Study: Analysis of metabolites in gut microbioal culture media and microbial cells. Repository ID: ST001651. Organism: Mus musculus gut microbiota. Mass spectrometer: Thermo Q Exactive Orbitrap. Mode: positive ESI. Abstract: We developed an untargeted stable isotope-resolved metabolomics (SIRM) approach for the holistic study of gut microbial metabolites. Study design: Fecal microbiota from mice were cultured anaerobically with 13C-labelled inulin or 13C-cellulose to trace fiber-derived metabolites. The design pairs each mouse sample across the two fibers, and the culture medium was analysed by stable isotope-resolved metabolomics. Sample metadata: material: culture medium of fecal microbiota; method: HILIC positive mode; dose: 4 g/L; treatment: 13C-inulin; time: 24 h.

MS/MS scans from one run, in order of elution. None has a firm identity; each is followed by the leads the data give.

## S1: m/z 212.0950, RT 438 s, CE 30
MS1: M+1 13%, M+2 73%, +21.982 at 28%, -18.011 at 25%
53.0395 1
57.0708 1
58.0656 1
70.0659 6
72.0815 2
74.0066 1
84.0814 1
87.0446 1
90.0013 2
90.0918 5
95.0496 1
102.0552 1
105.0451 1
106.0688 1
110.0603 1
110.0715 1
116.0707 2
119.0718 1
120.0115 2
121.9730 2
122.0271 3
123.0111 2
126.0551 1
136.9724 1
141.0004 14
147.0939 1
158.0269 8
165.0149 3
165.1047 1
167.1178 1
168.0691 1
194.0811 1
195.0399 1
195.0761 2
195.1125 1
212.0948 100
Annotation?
The ion is C7H18NO4S+. A better scan would help confirm this.

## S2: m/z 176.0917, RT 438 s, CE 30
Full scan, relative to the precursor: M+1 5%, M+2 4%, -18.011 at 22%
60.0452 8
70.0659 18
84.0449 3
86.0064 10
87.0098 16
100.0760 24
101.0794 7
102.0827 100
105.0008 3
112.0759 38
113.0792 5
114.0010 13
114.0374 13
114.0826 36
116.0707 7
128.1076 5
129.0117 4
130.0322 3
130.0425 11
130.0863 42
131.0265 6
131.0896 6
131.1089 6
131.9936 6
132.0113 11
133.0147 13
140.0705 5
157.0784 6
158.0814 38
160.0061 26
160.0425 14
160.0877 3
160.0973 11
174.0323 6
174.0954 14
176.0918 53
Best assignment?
Likely formula C7H13NO4 ([M+H]+, ion C7H14NO4+).

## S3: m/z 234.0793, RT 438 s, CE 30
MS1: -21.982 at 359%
58.0660 12 C3H8N+
70.0658 6 C4H8N+
72.0815 5 C4H10N+
74.0243 4 C2H4NO2+
74.0792 10
76.0949 5
84.0813 26 C5H10N+
86.0970 6 C5H12N+
86.9904 8 C3H3OS+
88.0398 11 C3H6NO2+
100.1035 29
101.0604 4 C5H9O2+
105.0007 11 C3H5O2S+
112.0760 12 C6H10NO+
113.0598 6 C6H9O2+
116.0708 5 C5H10NO2+
118.0864 6 C5H12NO2+
119.1195 5
129.1200 5
130.0603 7
130.0862 34 C6H12NO2+
130.1233 30 C7H16NO+
135.0666 40
142.0684 12 C7H12NS+ loss of C2H4O4
156.1218 8
160.0426 5 C6H10NO2S+ loss of C3H6O2
162.0582 53 C6H12NO2S+ loss of C3H4O2
173.1482 11
187.0447 6
188.0478 33
188.0738 100 C8H14NO2S+ loss of CH2O2
189.0775 9
190.1071 11 C8H16NO4+ loss of CS
190.1748 20
216.1230 6
234.0784 9 C9H16NO4S+ (precursor)
Identity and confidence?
Likely formula C9H15NO4S ([M+H]+, ion C9H16NO4S+). Likely class: Carboxylic acids and derivatives. A better scan would help confirm this. Estimated probability 0.86.

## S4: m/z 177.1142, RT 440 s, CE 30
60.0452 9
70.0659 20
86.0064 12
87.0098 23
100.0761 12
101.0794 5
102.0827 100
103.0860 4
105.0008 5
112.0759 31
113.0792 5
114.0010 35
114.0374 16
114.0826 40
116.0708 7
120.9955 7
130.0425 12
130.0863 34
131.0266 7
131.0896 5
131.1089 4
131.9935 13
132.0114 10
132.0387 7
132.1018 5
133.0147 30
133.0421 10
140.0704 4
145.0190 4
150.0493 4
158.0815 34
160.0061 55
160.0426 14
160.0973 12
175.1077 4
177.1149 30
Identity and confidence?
Losses from the precursor: C2H5NO2 to 102.0827. Fragments with one fitting formula: 112.0759 C6H10NO+, 100.0761 C5H10NO+, 70.0659 C4H8N+. Commonly read as 70.0659 (proline immonium), though other structures fit.

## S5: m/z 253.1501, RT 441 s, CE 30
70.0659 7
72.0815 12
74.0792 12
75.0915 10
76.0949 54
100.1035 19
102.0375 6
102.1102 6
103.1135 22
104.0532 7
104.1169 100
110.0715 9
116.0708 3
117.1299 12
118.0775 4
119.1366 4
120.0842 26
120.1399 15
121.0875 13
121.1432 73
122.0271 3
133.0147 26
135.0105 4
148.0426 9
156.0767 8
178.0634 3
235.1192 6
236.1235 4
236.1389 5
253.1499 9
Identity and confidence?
Fragments with one fitting formula: 110.0715 C5H8N3+, 75.0915 C3H11N2+, 72.0815 C4H10N+, 70.0659 C4H8N+.

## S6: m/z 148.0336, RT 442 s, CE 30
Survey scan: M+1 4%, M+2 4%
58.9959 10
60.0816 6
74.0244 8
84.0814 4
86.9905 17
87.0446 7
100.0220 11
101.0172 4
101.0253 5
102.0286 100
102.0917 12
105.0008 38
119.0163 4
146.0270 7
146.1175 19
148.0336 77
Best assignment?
Losses from the precursor: CH2O2 to 102.0286.

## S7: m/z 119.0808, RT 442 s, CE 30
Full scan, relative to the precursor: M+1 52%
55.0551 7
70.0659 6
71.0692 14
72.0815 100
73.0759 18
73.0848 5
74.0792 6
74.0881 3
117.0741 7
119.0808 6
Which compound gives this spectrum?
Losses from the precursor: CH2O2 to 73.0759. Fragments with one fitting formula: 73.0759 C3H9N2+, 72.0815 C4H10N+, 70.0659 C4H8N+.

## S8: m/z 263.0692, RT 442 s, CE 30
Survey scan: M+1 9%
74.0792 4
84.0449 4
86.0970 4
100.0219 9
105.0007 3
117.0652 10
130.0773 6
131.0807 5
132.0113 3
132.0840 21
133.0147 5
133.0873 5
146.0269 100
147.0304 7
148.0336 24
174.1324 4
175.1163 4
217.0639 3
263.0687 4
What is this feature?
Ranked ion formulas (unconfirmed): C9H15N2O5S+ (55% of fragment height). The first would be C9H14N2O5S as [M+H]+. Assuming C9H15N2O5S+: fragment formulas: 146.0269 C5H8NO2S+, 132.0840 C6H14NS+, 117.0652 C4H9N2O2+, 100.0219 C4H6NS+, 86.0970 C5H12N+, 84.0449 C4H6NO+.

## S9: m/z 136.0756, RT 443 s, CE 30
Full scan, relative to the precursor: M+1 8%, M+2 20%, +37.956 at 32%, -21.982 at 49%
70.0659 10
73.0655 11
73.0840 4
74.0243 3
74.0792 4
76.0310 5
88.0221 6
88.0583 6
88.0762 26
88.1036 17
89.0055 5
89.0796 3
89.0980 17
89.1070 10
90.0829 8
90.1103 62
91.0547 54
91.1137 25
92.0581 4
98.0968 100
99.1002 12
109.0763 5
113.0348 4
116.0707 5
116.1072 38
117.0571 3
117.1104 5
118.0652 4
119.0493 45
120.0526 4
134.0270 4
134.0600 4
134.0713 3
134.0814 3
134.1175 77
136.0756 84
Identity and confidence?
The ion is C8H10NO+. Much of the strong signal is not assigned to this ion.

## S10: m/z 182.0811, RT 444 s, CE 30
95.0608 9
109.0763 38
119.0493 12 C8H7O+ loss of CH5NO2
119.0719 7
123.0442 27 C7H7O2+ loss of C2H5NO
136.0757 100 C8H10NO+ loss of CH2O2
136.0867 25
137.0789 9
138.1025 5
147.0439 15 C9H7O2+ loss of H2O + NH3
165.0545 56 C9H9O3+ loss of NH3
166.0578 10
What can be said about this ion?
[M+H]+ of C9H11NO3; best candidate, uncertain: Tyrosine, NC(Cc1ccc(O)cc1)C(=O)O. A better scan would help confirm this. Estimated probability 0.69. The spectrum may be mixed.
Possible structures for C9H11NO3 [M+H]+ (probability): Tyrosine, NC(Cc1ccc(O)cc1)C(=O)O, p=0.69; not listed, p=0.31

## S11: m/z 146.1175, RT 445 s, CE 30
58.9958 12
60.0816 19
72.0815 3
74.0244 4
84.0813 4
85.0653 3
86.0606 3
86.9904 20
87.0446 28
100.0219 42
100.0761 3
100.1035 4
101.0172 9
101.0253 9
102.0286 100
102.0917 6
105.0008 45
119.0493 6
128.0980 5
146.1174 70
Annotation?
The ion is C7H16NO2+. Much of the strong signal is not assigned to this ion. The spectrum may be mixed.

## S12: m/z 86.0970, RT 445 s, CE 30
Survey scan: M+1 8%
53.0031 4
56.0504 11 C3H6N+ loss of C2H6
57.0582 13
58.0660 11 C3H8N+ loss of C2H4
58.9959 25
67.0550 3
68.0503 5
69.0342 6
69.0706 75 C5H9+ loss of NH3
70.0659 3 C4H8N+ loss of CH4
70.0740 5
84.0450 9
84.0813 39
86.0970 100 C5H12N+ (precursor)
Best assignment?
Likely formula C5H11N ([M+H]+, ion C5H12N+). Estimated probability 0.75.
Possible structures for C5H11N [M+H]+ (probability): Piperidine, C1CCNCC1, p=0.19; Cyclopentylamine, NC1CCCC1, p=0.06; not listed, p=0.75

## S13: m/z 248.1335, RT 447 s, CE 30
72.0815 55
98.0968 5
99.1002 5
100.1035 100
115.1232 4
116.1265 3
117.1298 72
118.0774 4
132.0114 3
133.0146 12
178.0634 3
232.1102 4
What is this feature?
Fragments with one fitting formula: 98.0968 C6H12N+, 72.0815 C4H10N+.

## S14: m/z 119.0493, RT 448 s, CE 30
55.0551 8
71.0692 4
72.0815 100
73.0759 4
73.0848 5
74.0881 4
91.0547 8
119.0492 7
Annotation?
Ion formula probably C8H7O+. Much of the strong signal is not assigned to this ion. The spectrum may be mixed.

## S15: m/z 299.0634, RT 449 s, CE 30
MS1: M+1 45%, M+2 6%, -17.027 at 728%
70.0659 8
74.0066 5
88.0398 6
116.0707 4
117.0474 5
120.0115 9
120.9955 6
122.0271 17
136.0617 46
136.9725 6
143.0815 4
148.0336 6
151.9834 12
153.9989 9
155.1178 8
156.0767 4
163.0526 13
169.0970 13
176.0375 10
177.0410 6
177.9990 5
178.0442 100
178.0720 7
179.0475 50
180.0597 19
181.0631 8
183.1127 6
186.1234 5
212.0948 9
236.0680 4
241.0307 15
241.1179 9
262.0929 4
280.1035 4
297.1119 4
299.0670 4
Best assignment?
Fragments with one fitting formula: 88.0398 C3H6NO2+, 70.0659 C4H8N+.
